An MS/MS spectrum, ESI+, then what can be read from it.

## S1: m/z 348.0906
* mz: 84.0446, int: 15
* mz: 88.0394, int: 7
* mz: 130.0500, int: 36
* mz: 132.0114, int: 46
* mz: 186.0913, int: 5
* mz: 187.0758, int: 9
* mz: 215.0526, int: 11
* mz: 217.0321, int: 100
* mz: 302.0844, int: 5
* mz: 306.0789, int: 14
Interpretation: Tentative formulas, best first: C17H18NO5S+ (98% of fragment height). The first would be C17H17NO5S as [M+H]+. If C17H18NO5S+: fragments: 306.0789 C15H16NO4S+, 302.0844 C16H16NO3S+, 217.0321 C12H9O2S+, 215.0526 C13H11OS+, 187.0758 C12H11O2+, 186.0913 C12H12NO+, 132.0114 C4H6NO2S+, 130.0500 C5H8NO3+, 88.0394 C3H6NO2+, 84.0446 C4H6NO+. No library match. It comes off at 206 s.

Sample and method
Organism: Amycolatopsis
Mass spectrometer: Q-Exactive
Study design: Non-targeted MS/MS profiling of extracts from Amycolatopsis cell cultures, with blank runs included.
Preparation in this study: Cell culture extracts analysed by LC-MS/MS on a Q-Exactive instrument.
Material: cell culture extract
Method: Q-Exactive LC-MS/MS
Title: Amycolatopsis Extracts
